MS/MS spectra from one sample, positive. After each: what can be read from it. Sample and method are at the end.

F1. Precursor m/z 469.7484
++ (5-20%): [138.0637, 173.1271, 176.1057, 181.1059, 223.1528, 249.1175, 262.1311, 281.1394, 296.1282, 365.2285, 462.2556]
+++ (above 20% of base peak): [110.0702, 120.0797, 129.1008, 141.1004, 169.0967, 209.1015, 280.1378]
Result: Unknown. Observed at 3.9 min.

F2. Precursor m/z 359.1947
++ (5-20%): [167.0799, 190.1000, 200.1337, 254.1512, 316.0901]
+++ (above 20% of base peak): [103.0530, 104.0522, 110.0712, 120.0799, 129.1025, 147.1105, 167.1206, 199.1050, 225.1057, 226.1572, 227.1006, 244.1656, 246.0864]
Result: By mass alone: 147.1105 C6H15N2O2+. Observed at 3.9 min.

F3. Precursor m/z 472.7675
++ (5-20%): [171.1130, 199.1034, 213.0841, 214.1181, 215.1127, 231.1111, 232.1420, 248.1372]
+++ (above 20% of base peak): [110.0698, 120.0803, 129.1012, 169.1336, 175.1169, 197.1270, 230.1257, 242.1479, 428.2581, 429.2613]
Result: No annotation. Observed at 4.0 min.

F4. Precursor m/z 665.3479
++ (5-20%): [102.0540 [C4H8NO2+], 136.0598, 136.0727, 159.0913 [C10H11N2+], 169.1309, 177.0859, 187.0701, 189.0867, 235.1136, 465.2328]
+++ (above 20% of base peak): [110.0710 [C5H8N3+], 120.0795, 129.1011, 171.1108 [C8H15N2O2+], 199.1063 [C9H15N2O3+], 201.1218 [C9H17N2O3+], 318.1652, 622.0255]
Result: Ion C31H49N6O10+, likely [M+H]+ of C31H48N6O10; structure open. This scan alone may not settle the call. Observed at 4.0 min.

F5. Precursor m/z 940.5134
+ (below 5%): [300.1559, 449.2536, 662.3546]
++ (5-20%): [120.0792, 233.1646 [C14H21N2O+], 245.1236, 248.1569, 261.1591 [C15H21N2O2+], 282.1410, 330.1783, 348.1873, 428.2477, 446.3096, 447.2637, 593.3239, 680.3593]
+++ (above 20% of base peak): [446.2582, 940.5141 [C46H70N9O12+ (precursor)]]
Result: Ion formula probably C46H70N9O12+. Observed at 4.2 min.

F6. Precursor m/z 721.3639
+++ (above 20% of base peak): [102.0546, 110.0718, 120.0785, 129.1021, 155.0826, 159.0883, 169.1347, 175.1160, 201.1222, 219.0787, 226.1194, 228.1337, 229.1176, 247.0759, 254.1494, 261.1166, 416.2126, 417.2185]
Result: By mass alone: 169.1347 C9H17N2O+, 102.0546 C4H8NO2+. Observed at 4.2 min.

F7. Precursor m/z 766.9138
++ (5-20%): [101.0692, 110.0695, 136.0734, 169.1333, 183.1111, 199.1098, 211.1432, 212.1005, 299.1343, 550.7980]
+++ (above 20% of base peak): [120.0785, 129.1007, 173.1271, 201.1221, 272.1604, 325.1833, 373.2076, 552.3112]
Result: By mass alone: 101.0692 C4H9N2O+. Observed at 4.3 min.

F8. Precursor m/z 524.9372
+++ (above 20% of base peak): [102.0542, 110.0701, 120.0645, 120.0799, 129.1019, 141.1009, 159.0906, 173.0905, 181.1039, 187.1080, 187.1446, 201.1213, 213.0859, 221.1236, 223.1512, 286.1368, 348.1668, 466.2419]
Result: By mass alone: 120.0645 C4H10NO3+, 102.0542 C4H8NO2+. Observed at 4.3 min.

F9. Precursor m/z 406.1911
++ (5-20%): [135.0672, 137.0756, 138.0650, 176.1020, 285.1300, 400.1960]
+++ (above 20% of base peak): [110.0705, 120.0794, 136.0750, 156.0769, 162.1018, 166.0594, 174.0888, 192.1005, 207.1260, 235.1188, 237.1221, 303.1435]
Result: No annotation. Observed at 4.4 min.

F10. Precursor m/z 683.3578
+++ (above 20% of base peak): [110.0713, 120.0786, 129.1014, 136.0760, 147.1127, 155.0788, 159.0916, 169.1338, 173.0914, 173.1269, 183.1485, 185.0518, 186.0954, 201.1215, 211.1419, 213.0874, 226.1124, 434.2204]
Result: Unassigned. Observed at 4.5 min.

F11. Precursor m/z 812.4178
++ (5-20%): [110.0714 [C5H8N3+], 129.1007, 171.1123 [C8H15N2O2+], 221.1115, 226.1168 [C10H16N3O3+], 282.1450, 300.1550, 319.1665, 348.1901, 465.2341, 477.2448, 812.4150 [C40H58N7O11+ (precursor)]]
+++ (above 20% of base peak): [120.0794, 199.1057 [C9H15N2O3+], 233.1634 [C14H21N2O+], 261.1584 [C15H21N2O2+], 318.1658, 330.1786]
Result: Ion formula probably C40H58N7O11+. Observed at 4.7 min.
Possible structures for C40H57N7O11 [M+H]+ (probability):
- CC(C)CC(NC(=O)C(N)Cc1ccccc1)C(=O)NC(CO)C(=O)NC(Cc1ccccc1)C(=O)N1CCCC1C(=O)NC(C(=O)NC(C(=O)O)C(C)O)C(C)O (in silico): 13%
- none of these: 87%

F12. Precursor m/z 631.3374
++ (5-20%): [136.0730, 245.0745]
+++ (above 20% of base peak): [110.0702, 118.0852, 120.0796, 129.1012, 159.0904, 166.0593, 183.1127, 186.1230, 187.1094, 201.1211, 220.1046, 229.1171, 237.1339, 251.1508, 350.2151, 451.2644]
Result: By mass alone: 118.0852 C5H12NO2+. Observed at 4.9 min.

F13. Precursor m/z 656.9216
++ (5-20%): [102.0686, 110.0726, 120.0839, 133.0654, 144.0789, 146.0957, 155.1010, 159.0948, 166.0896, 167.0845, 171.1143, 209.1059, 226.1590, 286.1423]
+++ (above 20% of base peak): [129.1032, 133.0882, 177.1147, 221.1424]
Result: Not annotated. Observed at 5.2 min.

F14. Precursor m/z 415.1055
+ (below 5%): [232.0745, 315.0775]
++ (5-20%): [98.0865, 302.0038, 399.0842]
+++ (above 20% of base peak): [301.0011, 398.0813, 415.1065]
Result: Candidate ion formulas, none certain: C19H19N4O5S+ 0.60; C15H19N4O10+ 0.23; C21H20ClN2O5+ 0.09. If right, neutral C19H18N4O5S, [M+H]+. Observed at 5.4 min.

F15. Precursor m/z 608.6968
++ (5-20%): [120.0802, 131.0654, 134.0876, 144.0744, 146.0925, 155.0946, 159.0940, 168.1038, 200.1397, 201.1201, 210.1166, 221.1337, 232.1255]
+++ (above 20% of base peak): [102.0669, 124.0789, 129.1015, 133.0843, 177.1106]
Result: By mass alone: 144.0744 C5H10N3O2+. Observed at 5.6 min.

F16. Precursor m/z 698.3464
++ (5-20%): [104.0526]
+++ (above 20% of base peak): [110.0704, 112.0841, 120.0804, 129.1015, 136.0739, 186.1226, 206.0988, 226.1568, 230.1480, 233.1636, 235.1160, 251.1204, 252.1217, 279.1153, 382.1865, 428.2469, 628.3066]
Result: No annotation. Observed at 5.8 min.

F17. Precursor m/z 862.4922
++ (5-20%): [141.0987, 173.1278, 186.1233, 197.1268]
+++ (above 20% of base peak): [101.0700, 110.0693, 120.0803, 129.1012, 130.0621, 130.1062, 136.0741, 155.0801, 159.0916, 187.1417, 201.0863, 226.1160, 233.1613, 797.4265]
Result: By mass alone: 101.0700 C4H9N2O+. Observed at 5.9 min.

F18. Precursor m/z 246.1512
++ (5-20%): [97.0663, 99.0265 [C5H7S+], 101.0408 [C5H9S+], 107.0859 [C8H11+], 108.0869, 110.0959 [C7H12N+], 116.0554, 124.0869, 143.1620, 166.1574 [C11H20N+ (CH4O2S lost)], 181.1709]
+++ (above 20% of base peak): [138.1269 [C9H16N+], 142.1574 [C9H20N+], 183.1180 [C11H19S+ (CH5NO2 lost)], 200.1444 [C11H22NS+ (CH2O2 lost)], 201.1489, 229.1235 [C12H21O2S+ (NH3 lost)], 246.1485 [C12H24NO2S+ (precursor)]]
Result: Ion formula probably C12H24NO2S+. This scan alone may not settle the call. Observed at 6.0 min.

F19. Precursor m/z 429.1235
+ (below 5%): [107.0826, 112.0975, 209.0175, 236.0294, 237.0175, 253.0221, 281.0225, 303.0370, 393.1035 [C17H15F6N2O2+ (2 H2O lost)], 395.1156, 413.1277]
++ (5-20%): [110.0824, 111.0916 [C6H11N2+], 227.0804, 302.0317, 411.1134 [C17H17F6N2O3+ (H2O lost)], 412.1189]
+++ (above 20% of base peak): [301.0284]
Result: Ion C17H19F6N2O4+, likely [M+H]+ of C17H18F6N2O4; structure open. Observed at 6.1 min.
Possible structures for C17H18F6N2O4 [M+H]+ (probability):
- O=C(NCC1(O)C=CNCC1)c1cc(OCC(F)(F)F)ccc1OCC(F)(F)F (in silico): 7%
- O=C(NC1CCCCC1=NO)c1cc(OCC(F)(F)F)ccc1OCC(F)(F)F (in silico): 5%
- O=C(NCC1CCCC=[N+]1[O-])c1cc(OCC(F)(F)F)ccc1OCC(F)(F)F (in silico): 5%
- none of these: 83%

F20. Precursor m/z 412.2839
+++ (above 20% of base peak): [145.0997 [C11H13+], 157.1008 [C12H13+], 158.0821 [C7H12NO3+], 159.1158 [C12H15+], 183.1149 [C14H15+], 195.1174 [C15H15+], 199.1472 [C15H19+], 201.1611 [C15H21+], 209.1310 [C16H17+], 211.1480 [C16H19+], 213.1618 [C16H21+], 227.1387, 227.1807 [C17H23+], 319.2426 [C24H31+ (C2H7NO3 lost)], 320.2441, 337.2518 [C24H33O+ (C2H5NO2 lost)], 398.1180, 412.2833 [C26H38NO3+ (precursor)]]
Result: Ion formula probably C26H38NO3+. May be an in-source fragment. Observed at 6.2 min.

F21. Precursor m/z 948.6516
++ (5-20%): [159.0904 [C10H11N2+], 201.1028 [C12H13N2O+], 205.0948 [C11H13N2O2+], 217.0816 [C8H13N2O5+], 467.3188]
+++ (above 20% of base peak): [120.0800, 129.1003, 229.0988 [C18H13+], 337.2523 [C24H33O+], 341.1451, 376.1667, 412.2831, 413.2870, 430.2934, 431.2977, 448.3037, 466.3149, 488.2957]
Result: Ion formula probably C52H90N3O12+. This ion alone may not settle the call. Observed at 6.3 min.

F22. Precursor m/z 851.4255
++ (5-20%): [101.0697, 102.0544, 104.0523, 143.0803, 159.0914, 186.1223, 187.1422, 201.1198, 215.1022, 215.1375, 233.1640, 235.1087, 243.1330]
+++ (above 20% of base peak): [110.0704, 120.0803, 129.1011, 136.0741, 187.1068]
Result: By mass alone: 102.0544 C4H8NO2+, 101.0697 C4H9N2O+. Observed at 6.4 min.

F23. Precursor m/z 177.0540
+ (below 5%): [93.0331, 122.0305, 151.0268]
++ (5-20%): [150.0257]
+++ (above 20% of base peak): [121.0276 [C7H5O2+ (C3H4O lost)], 149.0226 [C8H5O3+ (C2H4 lost)]]
Result: The ion is C10H9O3+. This scan alone may not settle the call. Observed at 6.7 min.
Possible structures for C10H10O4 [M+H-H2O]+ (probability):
- Monoethyl phthalate, CCOC(=O)c1ccccc1C(=O)O: 32%
- none of these: 68%

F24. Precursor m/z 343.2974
++ (5-20%): [95.0868 [C7H11+], 105.0685 [C8H9+], 109.1022 [C8H13+], 110.0427, 115.0531 [C9H7+], 156.8948, 161.1385, 183.1780, 201.9341, 211.0052, 213.1242, 229.1582, 240.9270, 242.2432, 252.0585, 261.8983]
+++ (above 20% of base peak): [240.2328 [C15H30NO+], 241.2364]
Result: Ion formula probably C19H39N2O3+. Observed at 6.9 min.

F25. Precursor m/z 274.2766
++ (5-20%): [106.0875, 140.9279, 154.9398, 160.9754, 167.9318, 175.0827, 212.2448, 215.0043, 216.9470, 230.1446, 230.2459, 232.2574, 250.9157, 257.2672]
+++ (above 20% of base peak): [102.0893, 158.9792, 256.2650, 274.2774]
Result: Losses from the precursor: H2O to 256.2650. By mass alone: 106.0875 C4H12NO2+. Observed at 6.9 min.

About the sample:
Organism or sample type: Homo sapiens
MS platform: maXis
Method: aqueous extract, maXis
Material: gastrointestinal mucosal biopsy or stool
Dataset: Human dataset
